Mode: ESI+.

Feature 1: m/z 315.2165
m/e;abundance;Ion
55.055;5;C4H7+
57.034;10;C3H5O+
57.070;100;C4H9+
67.055;10;C5H7+
69.070;19;C5H9+
71.049;81;C4H7O+
71.086;12;C5H11+
81.070;6;C6H9+
83.086;6;C6H11+
89.060;8;
95.086;6;C7H11+
99.081;10;C6H11O+
109.101;22;C8H13+
121.101;6;C9H13+
127.112;85;C8H15O+
135.117;8;C10H15+
187.097;57;C9H15O4+
205.195;5;C15H25+
215.128;8;C11H19O4+
243.159;75;C13H23O4+ (C4H8O lost)
244.163;7;
271.190;5;C15H27O4+ (C2H4O lost)
-> Ion formula probably C17H31O5+. (p = 0.75). Observed at 6.7 min.

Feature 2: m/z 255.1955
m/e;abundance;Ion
55.055;38;C4H7+
57.034;23;C3H5O+
57.070;14;C4H9+
67.055;15;C5H7+
69.070;49;C5H9+
81.070;50;C6H9+
83.086;54;C6H11+
84.960;8;
93.070;19;C7H9+
95.086;41;C7H11+
97.065;8;C6H9O+
97.101;33;C7H13+
107.085;24;C8H11+
109.101;18;C8H13+
111.081;16;C7H11O+
121.101;40;C9H13+
135.117;14;C10H15+
163.148;20;C12H19+ (C3H8O3 lost)
195.113;18;
195.138;20;C12H19O2+ (C3H8O lost)
232.928;25;
255.196;100;C15H27O3+ precursor
-> Tentatively 14-methoxy-14-oxotetradecanoic acid, COC(=O)CCCCCCCCCCCCC(=O)O or a related isomer (C15H28O4, [M+H-H2O]+). (p = 0.51). Observed at 6.6 min.
Structure candidates for C15H28O4 [M+H-H2O]+, most likely first: 14-methoxy-14-oxotetradecanoic acid, COC(=O)CCCCCCCCCCCCC(=O)O 0.37; something else 0.63

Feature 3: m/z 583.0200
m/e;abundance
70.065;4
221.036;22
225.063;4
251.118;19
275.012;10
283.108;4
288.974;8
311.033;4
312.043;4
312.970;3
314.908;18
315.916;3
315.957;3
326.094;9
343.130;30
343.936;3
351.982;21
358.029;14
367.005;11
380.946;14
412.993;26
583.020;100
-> Fragments with one fitting formula: 70.065 C4H8N+. Observed at 6.2 min.

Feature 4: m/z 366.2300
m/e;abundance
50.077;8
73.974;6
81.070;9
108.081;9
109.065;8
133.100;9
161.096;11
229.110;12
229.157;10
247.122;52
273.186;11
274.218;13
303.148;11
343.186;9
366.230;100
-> Fragments with one fitting formula: 109.065 C7H9O+, 108.081 C7H10N+, 81.070 C6H9+. Observed at 6.3 min.

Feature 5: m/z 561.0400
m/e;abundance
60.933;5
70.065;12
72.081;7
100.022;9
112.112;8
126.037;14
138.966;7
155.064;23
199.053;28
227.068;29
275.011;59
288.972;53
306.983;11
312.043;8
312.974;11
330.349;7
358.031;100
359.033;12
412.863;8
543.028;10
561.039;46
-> Fragments with one fitting formula: 112.112 C7H14N+, 72.081 C4H10N+, 70.065 C4H8N+. Formula candidates: C21H22ClN2O10S2+ (91% of fragment height). Observed at 6.2 min.

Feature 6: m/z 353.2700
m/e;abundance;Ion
55.054;16;C4H7+
67.055;63;C5H7+
69.070;31;C5H9+
71.086;52;C5H11+
79.055;17;C6H7+
81.070;79;C6H9+
85.101;65;C6H13+
93.070;30;C7H9+
95.085;100;C7H11+
97.102;18;C7H13+
99.081;20;C6H11O+
107.086;21;C8H11+
109.101;66;C8H13+
113.096;59;C7H13O+
121.102;31;C9H13+
135.117;23;C10H15+
149.133;16;C11H17+
261.221;18;C18H29O+ (C3H8O3 lost)
279.232;69;C18H31O2+ (C3H6O2 lost)
320.380;15;
335.182;18;
353.268;47;C21H37O4+ precursor
-> Ion formula probably C21H37O4+. A better scan would help confirm this. (p = 0.89). Observed at 6.2 min.

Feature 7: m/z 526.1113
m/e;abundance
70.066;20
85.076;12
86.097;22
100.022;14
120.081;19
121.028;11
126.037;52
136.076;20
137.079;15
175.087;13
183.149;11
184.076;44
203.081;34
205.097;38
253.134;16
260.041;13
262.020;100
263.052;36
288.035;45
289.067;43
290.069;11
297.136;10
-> Fragments with one fitting formula: 136.076 C8H10NO+, 120.081 C8H10N+, 86.097 C5H12N+, 85.076 C4H9N2+, 70.066 C4H8N+. Possible markers: 136.076 (tyrosine immonium), 120.081 (phenylalanine immonium), 70.066 (proline immonium). Observed at 6.3 min.

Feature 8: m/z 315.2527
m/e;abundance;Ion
55.055;10;C4H7+
57.070;20;C4H9+
67.054;35;C5H7+
69.070;51;C5H9+
71.086;20;C5H11+
81.070;74;C6H9+
83.086;56;C6H11+
93.070;26;C7H9+
95.086;68;C7H11+
97.065;22;C6H9O+
97.101;26;C7H13+
107.086;25;C8H11+
109.101;59;C8H13+
121.101;36;C9H13+
123.117;32;C9H15+
135.117;31;C10H15+
149.132;31;C11H17+
161.030;100;
205.195;20;C15H25+
223.207;19;C15H27O+ (C3H8O3 lost)
279.231;22;C18H31O2+ (2 H2O lost)
315.254;27;C18H35O4+ precursor
-> C18H35O4+; most likely C18H34O4 as [M+H]+. No structure assigned. (p = 0.77). Observed at 6.4 min.

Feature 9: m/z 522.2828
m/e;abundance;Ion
60.045;6;C2H6NO+
60.081;7;C3H10N+
67.055;8;C5H7+
69.070;5;C5H9+
81.070;11;C6H9+
86.097;20;C5H12N+
87.100;5;
88.039;34;C3H6NO2+
95.086;10;C7H11+
98.984;8;H4O4P+
104.107;86;C5H14NO+
105.110;22;
106.050;22;C3H8NO3+
109.101;6;C8H13+
125.000;9;C2H6O4P+
155.010;12;C3H8O5P+
184.073;100;C5H15NO4P+
185.077;27;
186.078;7;
263.237;8;C18H31O+
337.273;37;C21H37O3+
338.277;6;
-> Tentatively the lipid LPS 18:2 (C24H44NO9P, [M+H]+). (p = 0.69). Observed at 6.8 min.

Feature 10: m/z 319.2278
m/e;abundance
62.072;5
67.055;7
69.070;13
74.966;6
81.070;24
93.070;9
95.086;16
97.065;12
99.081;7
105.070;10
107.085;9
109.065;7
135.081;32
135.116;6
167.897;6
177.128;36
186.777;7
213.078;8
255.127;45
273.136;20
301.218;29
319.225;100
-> Neutral losses: H2O to 301.218. Fragments with one fitting formula: 135.116 C10H15+, 135.081 C9H11O+, 109.065 C7H9O+, 107.085 C8H11+, 105.070 C8H9+, 99.081 C6H11O+, 97.065 C6H9O+, 95.086 C7H11+, 93.070 C7H9+, 81.070 C6H9+, 69.070 C5H9+, 67.055 C5H7+. Observed at 6.7 min.

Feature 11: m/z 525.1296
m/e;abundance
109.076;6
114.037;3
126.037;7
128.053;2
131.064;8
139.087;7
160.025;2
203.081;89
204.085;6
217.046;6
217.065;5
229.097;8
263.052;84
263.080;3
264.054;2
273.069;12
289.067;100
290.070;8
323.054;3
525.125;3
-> Fragments with one fitting formula: 139.087 C7H11N2O+, 109.076 C6H9N2+. Observed at 6.8 min.

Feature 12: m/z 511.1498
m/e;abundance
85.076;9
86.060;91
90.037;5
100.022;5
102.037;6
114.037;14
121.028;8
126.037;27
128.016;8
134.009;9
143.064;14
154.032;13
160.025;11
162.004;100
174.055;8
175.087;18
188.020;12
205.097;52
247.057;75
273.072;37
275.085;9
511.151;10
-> Fragments with one fitting formula: 86.060 C4H8NO+, 85.076 C4H9N2+. Observed at 6.5 min.

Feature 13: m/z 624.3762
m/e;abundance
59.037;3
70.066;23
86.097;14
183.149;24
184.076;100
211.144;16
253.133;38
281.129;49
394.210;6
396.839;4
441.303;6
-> Fragments with one fitting formula: 86.097 C5H12N+, 70.066 C4H8N+. Possible markers: 70.066 (proline immonium). Observed at 6.5 min.

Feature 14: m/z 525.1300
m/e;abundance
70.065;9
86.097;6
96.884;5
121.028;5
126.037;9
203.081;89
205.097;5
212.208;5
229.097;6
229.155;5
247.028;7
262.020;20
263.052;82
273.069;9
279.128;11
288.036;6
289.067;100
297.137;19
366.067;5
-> Fragments with one fitting formula: 86.097 C5H12N+, 70.065 C4H8N+. Observed at 6.3 min.

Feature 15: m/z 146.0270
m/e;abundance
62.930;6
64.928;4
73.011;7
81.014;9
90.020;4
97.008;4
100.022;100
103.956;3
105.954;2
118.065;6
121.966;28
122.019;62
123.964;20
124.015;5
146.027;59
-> C5H8NO2S+; most likely C5H7NO2S as [M+H]+. No structure assigned. Observed at 6.2 min.

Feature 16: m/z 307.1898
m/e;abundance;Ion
67.054;7;C5H7+
69.070;11;C5H9+
79.054;4;C6H7+
81.070;8;C6H9+
83.086;4;C6H11+
93.070;5;C7H9+
95.086;4;C7H11+
97.065;4;C6H9O+
107.049;6;C7H7O+
107.086;5;C8H11+
109.101;8;C8H13+
125.023;5;C6H5O3+
135.080;6;C9H11O+
163.075;11;C10H11O2+
163.112;5;C11H15O+
193.122;100;C12H17O2+
194.125;7;
220.906;7;
233.153;7;C15H21O2+ (C3H6O2 lost)
235.133;4;
289.180;23;C18H25O3+ (H2O lost)
307.190;11;C18H27O4+ precursor
-> Ion formula probably C18H27O4+. (p = 0.82). Observed at 6.9 min.

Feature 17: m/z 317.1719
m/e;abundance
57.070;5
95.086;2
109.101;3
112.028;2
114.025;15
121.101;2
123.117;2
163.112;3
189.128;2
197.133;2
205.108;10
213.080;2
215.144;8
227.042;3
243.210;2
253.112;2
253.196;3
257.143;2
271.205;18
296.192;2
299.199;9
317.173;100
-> Ion formula probably C17H26NaO4+. A better scan would help confirm this. Observed at 7.0 min.

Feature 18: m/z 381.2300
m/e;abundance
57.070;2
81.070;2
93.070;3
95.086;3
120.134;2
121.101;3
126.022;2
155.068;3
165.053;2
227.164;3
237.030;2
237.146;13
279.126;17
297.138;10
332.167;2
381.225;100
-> Fragments with one fitting formula: 121.101 C9H13+, 95.086 C7H11+, 93.070 C7H9+, 81.070 C6H9+, 57.070 C4H9+. Observed at 6.9 min.

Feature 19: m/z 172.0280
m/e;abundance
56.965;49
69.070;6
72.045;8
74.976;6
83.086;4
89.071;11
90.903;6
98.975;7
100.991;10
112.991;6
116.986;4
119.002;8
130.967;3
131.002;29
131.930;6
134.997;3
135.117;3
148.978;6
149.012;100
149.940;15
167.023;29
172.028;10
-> Likely calcium adduct ion: CaC6H9N2Na+. (p = 0.75). Observed at 7.0 min.

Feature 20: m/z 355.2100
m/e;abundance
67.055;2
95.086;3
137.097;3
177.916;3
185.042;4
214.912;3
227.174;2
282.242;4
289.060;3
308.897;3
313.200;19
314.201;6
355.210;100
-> Neutral losses: C2H2O to 313.200. Fragments with one fitting formula: 137.097 C9H13O+, 95.086 C7H11+, 67.055 C5H7+. Observed at 6.2 min.

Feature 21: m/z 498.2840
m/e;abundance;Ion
57.070;13;C4H9+
60.045;9;C2H6NO+
71.086;12;C5H11+
81.070;6;C6H9+
83.086;6;C6H11+
85.101;9;C6H13+
86.096;10;C5H12N+
88.039;59;C3H6NO2+
95.086;10;C7H11+
98.984;10;H4O4P+
104.107;51;C5H14NO+
105.110;15;
106.050;33;C3H8NO3+
109.101;6;C8H13+
155.010;31;C3H8O5P+
173.021;6;C3H10O6P+
184.073;55;C5H15NO4P+
185.077;16;
313.273;100;C19H37O3+
314.277;11;
326.269;8;C19H36NO3+
393.240;12;C19H38O6P+
-> Tentatively the lipid LPS 16:0 (C22H44NO9P, [M+H]+). (p = 0.59). Observed at 7.0 min.

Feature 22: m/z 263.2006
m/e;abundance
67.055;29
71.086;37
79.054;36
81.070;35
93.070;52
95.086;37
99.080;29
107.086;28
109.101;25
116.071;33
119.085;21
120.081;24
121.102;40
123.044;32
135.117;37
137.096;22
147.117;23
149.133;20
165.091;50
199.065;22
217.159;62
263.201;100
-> Neutral losses: C2H6O to 217.159. Fragments with one fitting formula: 165.091 C10H13O2+, 149.133 C11H17+, 147.117 C11H15+, 137.096 C9H13O+, 135.117 C10H15+, 123.044 C7H7O2+, 121.102 C9H13+, 119.085 C9H11+, 109.101 C8H13+, 107.086 C8H11+, 99.080 C6H11O+, 95.086 C7H11+, 93.070 C7H9+, 81.070 C6H9+, 79.054 C6H7+, 71.086 C5H11+, 67.055 C5H7+. Observed at 6.6 min.

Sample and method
Source given for the study: food fermentation metagenome
Instrument: Q Exactive
Study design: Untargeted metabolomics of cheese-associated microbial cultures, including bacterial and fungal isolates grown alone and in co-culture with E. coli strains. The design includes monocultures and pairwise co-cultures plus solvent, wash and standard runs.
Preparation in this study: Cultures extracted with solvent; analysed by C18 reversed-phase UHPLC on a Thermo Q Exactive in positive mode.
Method: C18 RP-UHPLC positive, Q Exactive
Data set: cheese cultures - Jan 2018
Repository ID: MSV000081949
